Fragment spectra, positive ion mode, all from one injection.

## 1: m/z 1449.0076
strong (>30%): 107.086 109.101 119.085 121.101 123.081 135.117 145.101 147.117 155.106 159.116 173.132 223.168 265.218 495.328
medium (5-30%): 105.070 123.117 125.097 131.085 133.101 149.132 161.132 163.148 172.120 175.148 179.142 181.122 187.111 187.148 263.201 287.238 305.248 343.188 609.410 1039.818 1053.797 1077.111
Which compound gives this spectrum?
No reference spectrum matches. Formula: undetermined. Low-mass fragments fit 172.120 C6H14N5O+, 163.148 C12H19+, 123.117 C9H15+, 119.085 C9H11+, 109.101 C8H13+, 107.086 C8H11+, 105.070 C8H9+. RT = 1132 s

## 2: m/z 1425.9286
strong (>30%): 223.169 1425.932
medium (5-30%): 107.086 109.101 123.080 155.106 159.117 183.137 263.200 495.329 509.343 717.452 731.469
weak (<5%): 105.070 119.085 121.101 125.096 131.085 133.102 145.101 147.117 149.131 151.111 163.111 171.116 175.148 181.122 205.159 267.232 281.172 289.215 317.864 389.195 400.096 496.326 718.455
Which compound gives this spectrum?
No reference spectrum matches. Formula: undetermined. Low-mass fragments fit 119.085 C9H11+, 109.101 C8H13+, 107.086 C8H11+, 105.070 C8H9+. RT = 1134 s

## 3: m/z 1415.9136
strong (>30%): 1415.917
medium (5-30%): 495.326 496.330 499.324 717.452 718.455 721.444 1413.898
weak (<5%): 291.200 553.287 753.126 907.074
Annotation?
Ion formula probably C77H132NaO21+. Another ion of the same compound would help confirm this. RT = 1136 s

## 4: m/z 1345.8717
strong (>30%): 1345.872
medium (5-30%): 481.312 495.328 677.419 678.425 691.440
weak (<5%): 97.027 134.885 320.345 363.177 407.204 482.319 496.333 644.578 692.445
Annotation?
Ion C73H126NaO20+, likely [M+Na]+ of C73H126O20; structure open. RT = 1141 s

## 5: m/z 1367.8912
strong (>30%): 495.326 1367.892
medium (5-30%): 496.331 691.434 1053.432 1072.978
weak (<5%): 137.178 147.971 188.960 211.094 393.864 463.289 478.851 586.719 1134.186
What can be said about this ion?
Ion formula probably C76H128NaO19+. Another ion of the same compound would help confirm this. RT = 1145 s

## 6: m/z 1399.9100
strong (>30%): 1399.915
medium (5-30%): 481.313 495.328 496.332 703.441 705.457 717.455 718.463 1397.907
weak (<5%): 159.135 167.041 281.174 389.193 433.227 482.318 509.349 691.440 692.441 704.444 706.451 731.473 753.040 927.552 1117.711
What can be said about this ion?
[M+Na]+ of C77H130O20; a weak lead is swinholide B, COC1CC(C)OC(CCC(C)C(O)C(C)C2OC(=O)C=CC(C)=CCC(O)CC3C=CCC(CC(OC)C(C)C(O)CC(O)C(C)C(C(C)C(O)C(C)CCC4CC(OC)CC(C)O4)OC(=O)C=CC(C)=CCC(O)CC4C=CCC(CC(OC)CC(O)CC(O)C2C)O4)O3)C1 or something close to it. The selected precursor is its M+2 isotope peak. RT = 1148 s

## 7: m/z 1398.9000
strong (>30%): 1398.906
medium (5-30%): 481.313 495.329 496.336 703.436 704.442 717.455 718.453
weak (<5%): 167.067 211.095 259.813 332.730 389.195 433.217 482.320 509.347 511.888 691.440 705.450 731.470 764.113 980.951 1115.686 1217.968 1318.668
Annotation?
[M+Na]+ of C77H130O20; a weak lead is swinholide B, COC1CC(C)OC(CCC(C)C(O)C(C)C2OC(=O)C=CC(C)=CCC(O)CC3C=CCC(CC(OC)C(C)C(O)CC(O)C(C)C(C(C)C(O)C(C)CCC4CC(OC)CC(C)O4)OC(=O)C=CC(C)=CCC(O)CC4C=CCC(CC(OC)CC(O)CC(O)C2C)O4)O3)C1 or something close to it. The selected precursor is its M+1 isotope peak. RT = 1148 s

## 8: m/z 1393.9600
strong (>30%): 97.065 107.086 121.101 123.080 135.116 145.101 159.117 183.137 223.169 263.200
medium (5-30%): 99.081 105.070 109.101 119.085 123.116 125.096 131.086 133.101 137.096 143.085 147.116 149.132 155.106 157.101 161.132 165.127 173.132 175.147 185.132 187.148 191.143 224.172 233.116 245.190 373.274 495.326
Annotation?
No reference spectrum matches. Formula: undetermined. Low-mass fragments fit 119.085 C9H11+, 109.101 C8H13+, 107.086 C8H11+, 105.070 C8H9+, 99.081 C6H11O+, 97.065 C6H9O+. RT = 1150 s

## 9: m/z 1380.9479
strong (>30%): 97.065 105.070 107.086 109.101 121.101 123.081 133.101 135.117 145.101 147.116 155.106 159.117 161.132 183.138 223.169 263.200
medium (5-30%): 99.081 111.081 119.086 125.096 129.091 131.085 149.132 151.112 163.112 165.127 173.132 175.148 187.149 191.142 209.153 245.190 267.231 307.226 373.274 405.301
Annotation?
Ion formula probably C76H134NO20+. RT = 1162 s.
Assigned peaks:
- 97.065: C6H9O+
- 99.081: C6H11O+
- 105.070: C8H9+
- 107.086: C8H11+
- 109.101: C8H13+
- 111.081: C7H11O+
- 119.086: C9H11+
- 129.091: C7H13O2+
- 151.112: C10H15O+
- 165.127: C11H17O+
- 373.274: C24H37O3+
- 405.301: C25H41O4+

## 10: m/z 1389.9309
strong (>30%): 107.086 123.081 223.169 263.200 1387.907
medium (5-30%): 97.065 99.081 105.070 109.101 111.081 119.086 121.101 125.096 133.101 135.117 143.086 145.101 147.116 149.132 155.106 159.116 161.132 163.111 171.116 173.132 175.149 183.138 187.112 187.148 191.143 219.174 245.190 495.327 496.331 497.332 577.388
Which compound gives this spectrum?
Ion formula probably C78H133O20+. RT = 1165 s

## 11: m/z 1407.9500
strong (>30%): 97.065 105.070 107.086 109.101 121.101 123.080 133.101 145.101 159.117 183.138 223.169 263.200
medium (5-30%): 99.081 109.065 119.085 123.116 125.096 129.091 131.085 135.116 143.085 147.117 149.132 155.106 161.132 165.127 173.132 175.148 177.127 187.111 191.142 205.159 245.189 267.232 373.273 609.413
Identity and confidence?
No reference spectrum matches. Formula: undetermined. Low-mass fragments fit 119.085 C9H11+, 109.101 C8H13+, 109.065 C7H9O+, 107.086 C8H11+, 105.070 C8H9+, 99.081 C6H11O+, 97.065 C6H9O+. RT = 1252 s

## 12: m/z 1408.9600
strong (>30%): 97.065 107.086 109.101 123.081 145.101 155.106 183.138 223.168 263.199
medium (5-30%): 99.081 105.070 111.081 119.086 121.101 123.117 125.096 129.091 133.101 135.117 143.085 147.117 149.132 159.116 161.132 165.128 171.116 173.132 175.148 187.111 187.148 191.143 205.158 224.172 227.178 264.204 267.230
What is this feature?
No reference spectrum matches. Formula: undetermined. Low-mass fragments fit 123.117 C9H15+, 119.086 C9H11+, 111.081 C7H11O+, 109.101 C8H13+, 107.086 C8H11+, 105.070 C8H9+, 99.081 C6H11O+, 97.065 C6H9O+. RT = 1253 s

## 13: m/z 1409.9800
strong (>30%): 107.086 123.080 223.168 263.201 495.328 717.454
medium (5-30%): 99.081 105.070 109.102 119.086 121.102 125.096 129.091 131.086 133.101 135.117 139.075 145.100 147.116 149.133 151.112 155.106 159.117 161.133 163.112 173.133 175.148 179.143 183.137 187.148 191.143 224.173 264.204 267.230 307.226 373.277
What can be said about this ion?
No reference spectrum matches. Formula: undetermined. Low-mass fragments fit 119.086 C9H11+, 109.102 C8H13+, 107.086 C8H11+, 105.070 C8H9+, 99.081 C6H11O+. RT = 1259 s

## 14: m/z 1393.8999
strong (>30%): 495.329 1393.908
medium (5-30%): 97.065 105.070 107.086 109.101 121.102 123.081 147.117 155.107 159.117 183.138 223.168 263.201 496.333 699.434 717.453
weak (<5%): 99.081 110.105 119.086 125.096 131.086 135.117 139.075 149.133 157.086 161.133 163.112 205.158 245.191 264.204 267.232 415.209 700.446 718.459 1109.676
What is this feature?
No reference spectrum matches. Formula: undetermined. Low-mass fragments fit 119.086 C9H11+, 109.101 C8H13+, 107.086 C8H11+, 105.070 C8H9+, 99.081 C6H11O+, 97.065 C6H9O+. RT = 1266 s

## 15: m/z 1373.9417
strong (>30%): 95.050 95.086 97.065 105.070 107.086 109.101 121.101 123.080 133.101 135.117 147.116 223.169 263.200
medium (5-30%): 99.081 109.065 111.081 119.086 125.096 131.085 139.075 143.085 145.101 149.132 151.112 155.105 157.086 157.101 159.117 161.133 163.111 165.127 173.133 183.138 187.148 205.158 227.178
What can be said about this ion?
Ion formula probably C78H133O19+. RT = 1272 s.
Ranked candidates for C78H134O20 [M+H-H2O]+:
- 16% COC1CC(C)OC(CCC(C)C(O)C(C)C2OC(=O)C=CC(C)=CCC(O)CC3CCCC(CC(OC)C(C)C(O)CC(O)C(C)C(C(C)C(O)C(C)CCC4CC(OC)CC(C)O4)OC(=O)C=CC(C)=CCC(O)CC4C=CCC(CC(OC)C(C)C(O)CC(O)C2C)O4)O3)C1
- 84% none of these
Assigned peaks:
- 95.050: C6H7O+
- 95.086: C7H11+
- 97.065: C6H9O+
- 99.081: C6H11O+
- 105.070: C8H9+
- 107.086: C8H11+
- 109.065: C7H9O+
- 109.101: C8H13+
- 111.081: C7H11O+
- 119.086: C9H11+
- 139.075: C8H11O2+
- 151.112: C10H15O+
- 157.086: C8H13O3+
- 165.127: C11H17O+

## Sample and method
Organism: Theonella swinhoei
Acquired on: Q Exactive
Preparation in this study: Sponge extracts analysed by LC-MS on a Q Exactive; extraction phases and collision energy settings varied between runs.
Method: stepped collision energy
Title: Theonella swinhoei (white chemotype)
Accession: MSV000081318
